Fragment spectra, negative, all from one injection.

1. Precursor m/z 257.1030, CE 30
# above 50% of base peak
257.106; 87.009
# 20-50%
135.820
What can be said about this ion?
Composition C12H17O6-; not identified further. A better scan would help confirm this. Estimated probability 0.95. The spectrum may be mixed. Retention 1128 s.
Assigned peaks: 87.009: C3H3O3-

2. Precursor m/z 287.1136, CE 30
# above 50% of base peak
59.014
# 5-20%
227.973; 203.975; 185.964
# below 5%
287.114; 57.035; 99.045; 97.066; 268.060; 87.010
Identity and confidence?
Tentative composition C13H19O7-. Estimated probability 0.56. The spectrum may be mixed. Retention 1129 s.
Assigned peaks: 57.035: C3H5O-; 59.014: C2H3O2-; 287.114: C13H19O7- (precursor)

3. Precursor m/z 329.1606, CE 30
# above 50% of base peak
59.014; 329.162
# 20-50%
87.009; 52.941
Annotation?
Tentative composition C16H25O7-. Estimated probability 0.72. Retention 1129 s.
Assigned peaks: 59.014: C2H3O2-; 87.009: C3H3O3-; 329.162: C16H25O7- (precursor)

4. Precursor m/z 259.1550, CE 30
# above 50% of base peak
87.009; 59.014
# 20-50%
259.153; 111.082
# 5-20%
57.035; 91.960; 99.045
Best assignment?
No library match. Formula: undetermined. The spectrum may be mixed. Retention 1129 s.

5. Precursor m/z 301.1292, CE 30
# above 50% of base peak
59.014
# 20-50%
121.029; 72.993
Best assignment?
Composition C14H21O7-; not identified further. A better scan would help confirm this. Estimated probability 0.94. The spectrum may be mixed. Retention 1129 s.
Assigned peaks: 59.014: C2H3O2-; 72.993: C2HO3-; 121.029: C7H5O2-

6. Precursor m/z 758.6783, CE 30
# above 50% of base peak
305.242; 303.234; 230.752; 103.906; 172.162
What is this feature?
Tentative composition C45H90NO7-. What was isolated is the M+2 isotope of that ion. Retention 1129 s.

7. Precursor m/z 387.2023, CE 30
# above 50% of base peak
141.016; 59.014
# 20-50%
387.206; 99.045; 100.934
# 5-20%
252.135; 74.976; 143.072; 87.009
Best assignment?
Tentative composition C19H31O8-. A better scan would help confirm this. The spectrum may be mixed. Retention 1129 s.

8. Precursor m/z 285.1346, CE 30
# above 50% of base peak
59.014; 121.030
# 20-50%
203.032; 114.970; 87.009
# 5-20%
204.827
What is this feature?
Tentative composition C14H21O6-. Estimated probability 0.55. The spectrum may be mixed. Retention 1129 s.
Assigned peaks: 59.014: C2H3O2-; 87.009: C3H3O3-; 121.030: C7H5O2-

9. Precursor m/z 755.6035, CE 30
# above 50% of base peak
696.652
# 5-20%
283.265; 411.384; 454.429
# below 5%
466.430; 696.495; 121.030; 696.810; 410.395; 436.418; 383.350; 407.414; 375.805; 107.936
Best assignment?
Tentative composition C44H83O9-. A better scan would help confirm this. Some main peaks are unassigned, so the spectrum may be mixed. Retention 1129 s.

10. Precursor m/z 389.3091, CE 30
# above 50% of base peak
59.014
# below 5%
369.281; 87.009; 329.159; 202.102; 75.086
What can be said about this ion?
Tentative composition C22H45O3S-. A better scan would help confirm this. Estimated probability 0.71. Retention 1130 s.
Assigned peaks: 59.014: C2H3O2-

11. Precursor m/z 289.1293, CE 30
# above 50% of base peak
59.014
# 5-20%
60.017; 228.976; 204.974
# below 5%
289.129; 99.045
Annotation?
Tentative composition C13H21O7-. A better scan would help confirm this. Estimated probability 0.79. The spectrum may be mixed. Retention 1130 s.
Assigned peaks: 59.014: C2H3O2-; 99.045: C5H7O2-; 289.129: C13H21O7- (precursor)

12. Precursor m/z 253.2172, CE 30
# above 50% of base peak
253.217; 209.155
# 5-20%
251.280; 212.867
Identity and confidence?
Likely formula C16H30O2 ([M-H]-, ion C16H29O2-). Estimated probability 0.73. Retention 1130 s.
Assigned peaks: 209.155: C13H21O2-; 253.217: C16H29O2- (precursor)

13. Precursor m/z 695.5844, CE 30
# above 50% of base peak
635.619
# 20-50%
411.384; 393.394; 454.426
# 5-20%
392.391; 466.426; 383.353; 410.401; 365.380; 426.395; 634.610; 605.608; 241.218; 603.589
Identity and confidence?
Likely inorganic or metal-containing ion. A better scan would help confirm this. Estimated probability 0.77. The spectrum may be mixed. Retention 1130 s.

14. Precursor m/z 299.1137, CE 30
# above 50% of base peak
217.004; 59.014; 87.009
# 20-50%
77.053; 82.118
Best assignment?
Tentative composition C14H19O7-. A better scan would help confirm this. The spectrum may be mixed. Retention 1130 s.

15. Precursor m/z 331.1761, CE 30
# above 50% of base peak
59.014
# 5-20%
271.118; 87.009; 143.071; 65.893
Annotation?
Composition C16H27O7-; not identified further. A better scan would help confirm this. Estimated probability 0.96. The spectrum may be mixed. Retention 1130 s.
Assigned peaks: 59.014: C2H3O2-; 87.009: C3H3O3-; 143.071: C7H11O3-

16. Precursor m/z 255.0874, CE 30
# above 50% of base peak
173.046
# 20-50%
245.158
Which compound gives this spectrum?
Composition C12H15O6-; not identified further. A better scan would help confirm this. Estimated probability 0.93. The spectrum may be mixed. Retention 1130 s.
Assigned peaks: 173.046: C7H9O5-

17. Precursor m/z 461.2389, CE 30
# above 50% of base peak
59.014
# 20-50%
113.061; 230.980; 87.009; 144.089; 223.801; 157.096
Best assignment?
Tentative composition C22H37O10-. Estimated probability 0.62. The spectrum may be mixed. Retention 1130 s.
Assigned peaks: 59.014: C2H3O2-; 87.009: C3H3O3-; 113.061: C6H9O2-

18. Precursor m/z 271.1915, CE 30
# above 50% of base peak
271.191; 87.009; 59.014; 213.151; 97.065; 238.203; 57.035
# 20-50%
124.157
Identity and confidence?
Composition C15H27O4-; not identified further. A better scan would help confirm this. Estimated probability 0.98. The spectrum may be mixed. Retention 1131 s.
Assigned peaks: 57.035: C3H5O-; 59.014: C2H3O2-; 87.009: C3H3O3-; 97.065: C6H9O-; 271.191: C15H27O4- (precursor)

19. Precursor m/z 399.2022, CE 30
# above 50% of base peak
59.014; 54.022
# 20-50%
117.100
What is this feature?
Tentative composition C20H31O8-. Estimated probability 0.67. The spectrum may be mixed. Retention 1131 s.
Assigned peaks: 59.014: C2H3O2-

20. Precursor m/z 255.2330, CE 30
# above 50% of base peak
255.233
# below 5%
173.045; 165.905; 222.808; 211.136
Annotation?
Tentative composition C16H31O2-. May be an in-source fragment. Retention 1131 s.

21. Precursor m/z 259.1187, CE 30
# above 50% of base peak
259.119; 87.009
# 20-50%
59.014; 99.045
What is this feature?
Likely formula C11H18O4 ([M+HCOO]-, ion C12H19O6-). Estimated probability 0.80. Retention 1131 s.
Assigned peaks: 59.014: C2H3O2-; 87.009: C3H3O3-; 99.045: C5H7O2-; 259.119: C12H19O6- (precursor)

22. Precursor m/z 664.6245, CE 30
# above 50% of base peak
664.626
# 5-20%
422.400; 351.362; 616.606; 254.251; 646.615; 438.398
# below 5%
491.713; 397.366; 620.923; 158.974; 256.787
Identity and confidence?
Composition C42H82NO4-; not identified further. A better scan would help confirm this. Retention 1131 s.

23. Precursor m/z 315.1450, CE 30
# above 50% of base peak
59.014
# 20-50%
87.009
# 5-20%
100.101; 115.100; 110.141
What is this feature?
Composition C15H23O7-; not identified further. A better scan would help confirm this. Estimated probability 0.93. Retention 1131 s.
Assigned peaks: 59.014: C2H3O2-; 87.009: C3H3O3-

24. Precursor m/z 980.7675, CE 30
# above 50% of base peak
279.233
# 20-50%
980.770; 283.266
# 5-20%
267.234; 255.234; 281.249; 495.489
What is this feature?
Tentative composition C57H107NO9P-. Estimated probability 0.76. Retention 1132 s.
Assigned peaks: 279.233: C18H31O2-; 281.249: C18H33O2-; 980.770: C57H107NO9P- (precursor)

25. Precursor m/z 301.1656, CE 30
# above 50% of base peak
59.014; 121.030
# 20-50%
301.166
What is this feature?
Tentative composition C15H25O6-. Estimated probability 0.62. The spectrum may be mixed. Retention 1132 s.
Assigned peaks: 59.014: C2H3O2-; 121.030: C7H5O2-; 301.166: C15H25O6- (precursor)

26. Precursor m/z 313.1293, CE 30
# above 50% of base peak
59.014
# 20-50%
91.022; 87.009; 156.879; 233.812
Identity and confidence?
Tentative composition C15H21O7-. Estimated probability 0.54. The spectrum may be mixed. Retention 1132 s.
Assigned peaks: 59.014: C2H3O2-; 87.009: C3H3O3-

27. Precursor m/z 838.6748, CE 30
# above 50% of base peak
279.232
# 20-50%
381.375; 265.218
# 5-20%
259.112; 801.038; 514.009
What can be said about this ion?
Tentative composition C47H93NNaO9-. Another ion of the same compound would help confirm this. Estimated probability 0.51. Retention 1132 s.
Assigned peaks: 265.218: C17H29O2-; 279.232: C18H31O2-; 381.375: C25H49O2-

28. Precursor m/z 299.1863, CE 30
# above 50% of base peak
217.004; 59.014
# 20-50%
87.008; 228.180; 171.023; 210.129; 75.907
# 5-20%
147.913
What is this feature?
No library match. Formula: undetermined. The spectrum may be mixed. Retention 1132 s.

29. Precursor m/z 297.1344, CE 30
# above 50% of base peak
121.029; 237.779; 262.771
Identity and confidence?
Composition C15H21O6-; not identified further. A better scan would help confirm this. The spectrum may be mixed. Retention 1132 s.

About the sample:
Instrument: Thermo Orbitrap ID-X Tribrid
Study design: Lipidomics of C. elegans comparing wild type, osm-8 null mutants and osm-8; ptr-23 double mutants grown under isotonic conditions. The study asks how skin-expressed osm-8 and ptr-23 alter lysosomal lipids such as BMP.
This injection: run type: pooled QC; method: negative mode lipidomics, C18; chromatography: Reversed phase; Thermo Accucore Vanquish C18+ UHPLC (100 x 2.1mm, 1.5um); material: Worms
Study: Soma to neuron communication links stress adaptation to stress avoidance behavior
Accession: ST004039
